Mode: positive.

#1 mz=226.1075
strong (>30%): 90.9766 126.0551 [C6H8NO2+] 208.1082 226.1074 [C11H16NO4+ precursor]
medium (5-30%): 55.0547 [C4H7+] 81.0700 [C6H9+] 87.0442 [C4H7O2+] 101.0599 [C5H9O2+] 149.0965 [C10H13O+] 163.0755 [C10H11O2+] 182.0816 [C9H12NO3+] 184.9696 207.1126 209.0815 [C11H13O4+]
Call: Ion C11H16NO4+, likely [M+H]+ of C11H15NO4; structure open. (p = 0.84). RT = 1.2 min

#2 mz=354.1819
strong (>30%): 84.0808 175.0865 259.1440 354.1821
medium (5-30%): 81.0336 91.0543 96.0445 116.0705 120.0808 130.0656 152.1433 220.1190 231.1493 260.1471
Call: Low-mass fragments fit 152.1433 C10H18N+, 130.0656 C9H8N+, 120.0808 C8H10N+, 116.0705 C5H10NO2+, 96.0445 C5H6NO+, 91.0543 C7H7+, 84.0808 C5H10N+, 81.0336 C5H5O+. Possible markers: 120.0808 (phenylalanine immonium), 91.0543 (benzyl or tropylium), 84.0808 (lysine or pipecolate immonium). Tentative formulas, best first: C20H24N3O3+ (score 0.20, explains 85%). RT = 2.1 min

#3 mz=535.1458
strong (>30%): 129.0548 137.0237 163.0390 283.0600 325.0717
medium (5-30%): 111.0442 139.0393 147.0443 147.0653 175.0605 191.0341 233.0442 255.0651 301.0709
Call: Low-mass fragments fit 139.0393 C7H7O3+, 129.0548 C6H9O3+, 111.0442 C6H7O2+. RT = 2.1 min

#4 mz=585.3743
strong (>30%): 102.0914 [C5H12NO+] 202.1079 [C9H16NO4+]
medium (5-30%): 84.0809 [C5H10N+] 103.0948 123.1171 [C9H15+] 145.0499 [C6H9O4+]
weak (<5%): 58.0656 97.0285 284.1856 [C15H26NO4+] 288.2216 422.9507 446.7782 481.4276 585.3739 [C30H53N2O9+ precursor]
Call: Ion formula probably C30H53N2O9+. (p = 0.69). RT = 2.3 min.
Structure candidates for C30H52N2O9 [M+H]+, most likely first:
- CC1(C)CC(OC(=O)CCC(=O)OC2CC(C)(C)N(CCOC(=O)CCC(=O)O)C(C)(C)C2)CC(C)(C)N1CCO (in silico) (0.10)
- other (0.90)

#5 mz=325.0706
strong (>30%): 89.0597 137.0236 [C7H5O3+] 283.0599 [C16H11O5+] 325.0707 [C18H13O6+ precursor]
medium (5-30%): 70.0654 101.0598 133.0862 138.0270 187.0391 [C11H7O3+] 207.1129 210.1126 265.0495 [C16H9O4+] 268.1204 284.0633
Call: Ion formula probably C18H13O6+. (p = 0.87). RT = 2.2 min

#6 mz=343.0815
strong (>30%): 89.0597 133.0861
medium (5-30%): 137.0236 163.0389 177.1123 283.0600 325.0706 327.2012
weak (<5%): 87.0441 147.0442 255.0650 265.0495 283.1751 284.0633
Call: The ion is C18H15O7+. Another ion of the same compound would help confirm this. RT = 2.2 min

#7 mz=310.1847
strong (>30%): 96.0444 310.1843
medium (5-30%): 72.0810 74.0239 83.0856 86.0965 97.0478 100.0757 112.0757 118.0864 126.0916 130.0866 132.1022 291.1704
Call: Tentative formulas, best first: C13H28NO7+ (score 0.84, explains 87%). The first would be C13H27NO7 as [M+H]+. Assuming C13H28NO7+: peaks explained: 132.1022 C6H14NO2+, 130.0866 C6H12NO2+, 126.0916 C7H12NO+, 118.0864 C5H12NO2+, 112.0757 C6H10NO+, 100.0757 C5H10NO+, 96.0444 C5H6NO+, 86.0965 C5H12N+, 83.0856 C6H11+, 74.0239 C2H4NO2+, 72.0810 C4H10N+. RT = 2.9 min

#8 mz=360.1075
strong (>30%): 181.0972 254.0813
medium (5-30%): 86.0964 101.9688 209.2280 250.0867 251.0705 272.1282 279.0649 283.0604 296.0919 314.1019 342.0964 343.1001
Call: Precursor loses H2O to 342.0964, CH2O2 to 314.1019, CH2O2 + H2O to 296.0919. Low-mass fragments fit 86.0964 C5H12N+. Possible markers: 86.0964 (leucine or isoleucine immonium). RT = 1.4 min

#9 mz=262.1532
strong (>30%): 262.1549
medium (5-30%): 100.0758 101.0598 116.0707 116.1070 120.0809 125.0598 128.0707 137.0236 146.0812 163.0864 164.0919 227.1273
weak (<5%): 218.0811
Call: Low-mass fragments fit 128.0707 C6H10NO2+, 125.0598 C7H9O2+, 120.0809 C8H10N+, 116.1070 C6H14NO+, 116.0707 C5H10NO2+, 101.0598 C5H9O2+, 100.0758 C5H10NO+. Possible markers: 120.0809 (phenylalanine immonium). RT = 2.4 min

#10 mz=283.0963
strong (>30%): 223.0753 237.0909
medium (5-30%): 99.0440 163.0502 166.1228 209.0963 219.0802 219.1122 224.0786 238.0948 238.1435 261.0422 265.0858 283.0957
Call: Precursor loses H2O to 265.0858, CH2O2 to 237.0909, C2H4O2 to 223.0753, CH2O2 + H2O to 219.0802. Tentative formulas, best first: C17H15O4+ (score 0.91, explains 54%). Assuming C17H15O4+: fragment formulas: 265.0858 C17H13O3+, 237.0909 C16H13O2+, 223.0753 C15H11O2+, 219.0802 C16H11O+, 209.0963 C15H13O+, 99.0440 C5H7O2+. RT = 3.1 min

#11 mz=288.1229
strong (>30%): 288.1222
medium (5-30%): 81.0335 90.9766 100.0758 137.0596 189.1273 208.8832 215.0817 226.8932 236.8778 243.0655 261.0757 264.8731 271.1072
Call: Precursor loses C2H7N to 243.0655. Low-mass fragments fit 100.0758 C5H10NO+, 81.0335 C5H5O+. RT = 1.2 min

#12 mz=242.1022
strong (>30%): 95.0491 [C6H7O+] 99.0441 [C5H7O2+] 109.0648 [C7H9O+] 123.0805 [C8H11O+] 125.0963 [C8H13O+] 149.0962 [C10H13O+] 153.0911 [C9H13O2+] 161.0596 [C10H9O2+] 189.0549 [C11H9O3+] 207.0655 [C11H11O4+] 207.1382
medium (5-30%): 101.0599 [C5H9O2+] 107.0856 [C8H11+] 143.1069 [C8H15O2+]
Call: Ion C11H16NO5+, likely [M+NH4]+ of C11H12O5; structure open. (p = 0.78). RT = 2.4 min

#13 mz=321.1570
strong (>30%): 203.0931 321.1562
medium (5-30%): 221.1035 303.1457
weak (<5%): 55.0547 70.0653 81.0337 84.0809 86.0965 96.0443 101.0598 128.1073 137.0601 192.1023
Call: Precursor loses H2O to 303.1457. Low-mass fragments fit 137.0601 C8H9O2+, 128.1073 C7H14NO+, 101.0598 C5H9O2+, 96.0443 C5H6NO+, 86.0965 C5H12N+, 84.0809 C5H10N+, 81.0337 C5H5O+, 70.0653 C4H8N+, 55.0547 C4H7+. Tentative formulas, best first: C15H21N4O4+ (score 0.36, explains 96%). RT = 2.2 min

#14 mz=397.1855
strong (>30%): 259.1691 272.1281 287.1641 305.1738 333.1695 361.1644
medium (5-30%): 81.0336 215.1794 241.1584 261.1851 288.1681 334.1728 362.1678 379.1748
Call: Precursor loses H2O to 379.1748, 2 H2O to 361.1644, CH2O2 + H2O to 333.1695. Low-mass fragments fit 81.0336 C5H5O+. RT = 3.0 min

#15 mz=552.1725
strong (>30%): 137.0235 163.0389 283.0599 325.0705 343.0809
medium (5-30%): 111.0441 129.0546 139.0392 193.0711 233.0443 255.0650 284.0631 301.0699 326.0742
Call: Low-mass fragments fit 139.0392 C7H7O3+, 129.0546 C6H9O3+, 111.0441 C6H7O2+. Tentative formulas, best first: C25H30NO13+ (score 0.49, explains 93%). RT = 2.3 min

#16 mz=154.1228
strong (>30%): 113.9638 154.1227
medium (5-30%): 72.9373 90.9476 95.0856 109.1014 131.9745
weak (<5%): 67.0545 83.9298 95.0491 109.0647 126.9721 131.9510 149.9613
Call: Reads as inorganic or metal-containing ion. (p = 0.80). RT = 3.0 min

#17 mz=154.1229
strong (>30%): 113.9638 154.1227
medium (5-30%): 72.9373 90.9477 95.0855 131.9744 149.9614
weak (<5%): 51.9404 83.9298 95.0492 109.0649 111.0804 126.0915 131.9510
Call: Reads as inorganic or metal-containing ion. (p = 0.80). RT = 2.0 min

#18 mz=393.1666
strong (>30%): 110.0714 [C5H8N3+] 149.0234 [C8H5O3+] 150.0270 167.0565 [C6H7N4O2+] 393.1670 [C20H21N6O3+ precursor]
medium (5-30%): 70.0654 [C4H8N+] 72.0810 [C4H10N+] 86.0965 [C5H12N+] 130.0652 [C9H8N+] 139.0391 [C7H7O3+] 179.0931 [C8H11N4O+] 244.0969 [C14H14NO3+] 264.1089 [C11H14N5O3+] 347.1235
Call: Ion formula probably C20H21N6O3+. (p = 0.57). RT = 2.5 min

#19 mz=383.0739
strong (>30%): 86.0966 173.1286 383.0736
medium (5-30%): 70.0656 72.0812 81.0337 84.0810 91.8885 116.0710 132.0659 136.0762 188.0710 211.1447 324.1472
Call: Low-mass fragments fit 173.1286 C8H17N2O2+, 136.0762 C8H10NO+, 132.0659 C5H10NO3+, 116.0710 C5H10NO2+, 86.0966 C5H12N+, 84.0810 C5H10N+, 81.0337 C5H5O+, 72.0812 C4H10N+, 70.0656 C4H8N+. Possible markers: 136.0762 (tyrosine immonium), 86.0966 (leucine or isoleucine immonium), 84.0810 (lysine or pipecolate immonium). Tentative formulas, best first: C16H19N2O5S2+ (score 0.10, explains 87%). RT = 2.2 min

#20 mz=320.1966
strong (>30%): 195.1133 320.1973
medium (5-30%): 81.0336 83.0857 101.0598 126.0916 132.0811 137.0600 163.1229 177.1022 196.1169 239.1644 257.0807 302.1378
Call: Low-mass fragments fit 163.1229 C10H15N2+, 132.0811 C9H10N+, 126.0916 C7H12NO+, 101.0598 C5H9O2+, 83.0857 C6H11+, 81.0336 C5H5O+. Tentative formulas, best first: C17H26N3O3+ (score 0.37, explains 81%). RT = 2.8 min

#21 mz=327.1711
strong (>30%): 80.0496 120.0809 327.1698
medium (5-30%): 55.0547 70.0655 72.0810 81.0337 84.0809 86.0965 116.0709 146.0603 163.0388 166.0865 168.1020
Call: Low-mass fragments fit 120.0809 C8H10N+, 116.0709 C5H10NO2+, 86.0965 C5H12N+, 84.0809 C5H10N+, 81.0337 C5H5O+, 80.0496 C5H6N+, 72.0810 C4H10N+, 70.0655 C4H8N+, 55.0547 C4H7+. Possible markers: 120.0809 (phenylalanine immonium), 86.0965 (leucine or isoleucine immonium), 84.0809 (lysine or pipecolate immonium). Tentative formulas, best first: C19H23N2O3+ (score 0.40, explains 96%). RT = 2.5 min

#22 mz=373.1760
strong (>30%): 86.0964 [C5H12N+] 96.0444 [C5H6NO+] 373.1758 [C20H25N2O5+ precursor]
medium (5-30%): 70.0654 [C4H8N+] 72.0810 [C4H10N+] 81.0336 [C5H5O+] 84.0808 [C5H10N+] 95.0491 [C6H7O+] 110.0602 [C6H8NO+] 121.0650 [C8H9O+] 136.0760 [C8H10NO+] 137.0601 [C8H9O2+] 165.0548 [C9H9O3+] 255.1129 [C15H15N2O2+]
Call: Ion formula probably C20H25N2O5+. (p = 0.68). RT = 2.7 min.
Structure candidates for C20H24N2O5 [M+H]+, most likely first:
- diamfenetide, CC(=O)Nc1ccc(OCCOCCOc2ccc(NC(C)=O)cc2)cc1 (0.47)
- other (0.53)

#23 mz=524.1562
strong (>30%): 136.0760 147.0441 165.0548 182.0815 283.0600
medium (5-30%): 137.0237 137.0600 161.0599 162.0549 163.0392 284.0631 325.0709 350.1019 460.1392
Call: Precursor loses CH2O2 + H2O to 460.1392. Low-mass fragments fit 136.0760 C8H10NO+. Possible markers: 136.0760 (tyrosine immonium). Tentative formulas, best first: C27H26NO10+ (score 0.26, explains 100%). RT = 2.6 min

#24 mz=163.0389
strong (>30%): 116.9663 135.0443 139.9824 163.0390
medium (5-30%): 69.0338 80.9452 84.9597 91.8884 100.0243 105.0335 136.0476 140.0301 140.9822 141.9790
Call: Ion formula probably C9H7O3+. Much of the strong signal is not assigned to this ion. RT = 2.3 min

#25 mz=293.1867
strong (>30%): 80.0496 [C5H6N+] 293.1859 [C16H25N2O3+ precursor]
medium (5-30%): 74.0238 [C2H4NO2+] 86.0965 [C5H12N+] 107.0855 [C8H11+] 111.0440 [C6H7O2+] 130.0864 [C6H12NO2+] 132.1021 [C6H14NO2+] 153.0911 [C9H13O2+] 180.0637 183.0918 195.0918 [C13H11N2+] 209.1176 [C12H17O3+] 259.0965
Call: Ion C16H25N2O3+, likely [M+H]+ of C16H24N2O3; structure open. This scan alone may not settle the call. (p = 0.75). RT = 2.8 min.
Structure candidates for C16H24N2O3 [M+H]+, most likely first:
- CC(=O)NCCCCCNC(=O)CCc1ccccc1O (in silico) (0.10)
- other (0.90)

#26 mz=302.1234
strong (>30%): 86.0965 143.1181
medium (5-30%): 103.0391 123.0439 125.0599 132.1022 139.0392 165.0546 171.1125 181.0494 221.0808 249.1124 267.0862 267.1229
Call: Precursor loses H2O + NH3 to 267.0862. Low-mass fragments fit 143.1181 C7H15N2O+, 139.0392 C7H7O3+, 132.1022 C6H14NO2+, 125.0599 C7H9O2+, 103.0391 C4H7O3+, 86.0965 C5H12N+. Possible markers: 86.0965 (leucine or isoleucine immonium). RT = 2.6 min

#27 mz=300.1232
strong (>30%): 300.1227 [C17H18NO4+ precursor]
medium (5-30%): 86.0965 [C5H12N+] 89.0596 142.0865 [C7H12NO2+] 150.0915 [C9H12NO+] 255.0653 [C15H11O4+] 264.0865
weak (<5%): 70.0654 [C4H8N+] 72.0811 [C4H10N+] 81.0336 [C5H5O+] 116.0708 [C5H10NO2+] 184.1083 211.0868 283.1074
Call: Ion formula probably C17H18NO4+. (p = 0.68). RT = 2.3 min

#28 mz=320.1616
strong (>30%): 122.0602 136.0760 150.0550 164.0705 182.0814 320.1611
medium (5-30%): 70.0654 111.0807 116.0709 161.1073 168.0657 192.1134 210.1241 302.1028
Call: Low-mass fragments fit 168.0657 C8H10NO3+, 161.1073 C10H13N2+, 136.0760 C8H10NO+, 122.0602 C7H8NO+, 116.0709 C5H10NO2+, 111.0807 C7H11O+, 70.0654 C4H8N+. Possible markers: 136.0760 (tyrosine immonium), 70.0654 (proline immonium). Tentative formulas, best first: C16H22N3O4+ (score 0.49, explains 91%). RT = 2.6 min

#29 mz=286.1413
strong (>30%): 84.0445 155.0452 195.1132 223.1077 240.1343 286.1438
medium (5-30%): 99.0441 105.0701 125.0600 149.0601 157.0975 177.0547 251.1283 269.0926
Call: Reads as metal adduct ion. (p = 0.51). RT = 2.7 min

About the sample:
Species: Homo sapiens
Acquired on: Q Exactive
Sample: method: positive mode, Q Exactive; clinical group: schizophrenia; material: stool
Dataset: Schizophrenia and aging study
